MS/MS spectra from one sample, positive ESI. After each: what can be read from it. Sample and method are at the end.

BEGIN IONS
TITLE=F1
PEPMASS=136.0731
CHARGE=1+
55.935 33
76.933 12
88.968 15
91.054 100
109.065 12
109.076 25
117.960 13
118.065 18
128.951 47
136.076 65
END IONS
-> Ion formula probably C6H11NNaO+. This ion alone may not settle the call. Eluted at 0.3 min.

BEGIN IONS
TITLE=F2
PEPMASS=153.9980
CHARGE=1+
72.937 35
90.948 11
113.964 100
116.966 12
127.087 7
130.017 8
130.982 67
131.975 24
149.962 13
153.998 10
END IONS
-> Likely inorganic or metal-containing ion. (p = 0.80). Eluted at 0.4 min.

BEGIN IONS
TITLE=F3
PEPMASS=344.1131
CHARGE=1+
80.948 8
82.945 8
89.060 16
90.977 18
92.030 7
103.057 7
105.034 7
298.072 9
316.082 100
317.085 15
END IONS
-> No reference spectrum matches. Ranked ion formulas (unconfirmed): C18H18NO6+ (score 0.68, explains 45%). The first would be C18H17NO6 as [M+H]+. If C18H18NO6+: main product ions: 316.082 C16H14NO6+, 298.072 C16H12NO5+, 105.034 C7H5O+, 89.060 C4H9O2+. Neutral losses: C2H4 to 316.082. Eluted at 3.5 min.

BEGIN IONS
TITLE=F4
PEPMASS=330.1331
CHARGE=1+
80.948 7
90.977 5
134.070 4
149.060 10 C9H9O2+
192.840 4
208.170 4
284.092 100 C16H14NO4+ (loss of C2H6O)
285.095 17
302.102 42 C16H16NO5+ (loss of C2H4)
303.105 11
END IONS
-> Ion formula probably C18H20NO5+. A better scan would help confirm this. (p = 0.56). Eluted at 3.8 min.

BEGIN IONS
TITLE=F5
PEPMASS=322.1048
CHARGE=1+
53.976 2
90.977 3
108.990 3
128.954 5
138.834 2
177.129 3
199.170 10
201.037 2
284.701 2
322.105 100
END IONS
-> The ion is C17H17NNaO4+. This ion alone may not settle the call. Eluted at 4.3 min.

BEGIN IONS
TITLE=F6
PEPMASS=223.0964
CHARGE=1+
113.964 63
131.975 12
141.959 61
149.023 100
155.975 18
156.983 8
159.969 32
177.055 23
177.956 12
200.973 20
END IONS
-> Diethyl phthalate, CCOC(=O)c1ccccc1C(=O)OCC; C12H14O4, [M+H]+. No standard was run. Some main peaks are unassigned, so the spectrum may be mixed. Eluted at 4.4 min.

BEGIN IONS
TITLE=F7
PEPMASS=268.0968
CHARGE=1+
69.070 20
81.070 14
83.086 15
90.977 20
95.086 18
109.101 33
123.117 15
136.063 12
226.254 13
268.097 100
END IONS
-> The ion is C16H14NO3+. A better scan would help confirm this. Eluted at 4.8 min.

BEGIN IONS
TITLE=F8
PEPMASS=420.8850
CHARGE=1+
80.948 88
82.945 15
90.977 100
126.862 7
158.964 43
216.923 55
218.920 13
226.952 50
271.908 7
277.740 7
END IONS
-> Likely inorganic or metal-containing ion. (p = 0.80). Eluted at 5.8 min.

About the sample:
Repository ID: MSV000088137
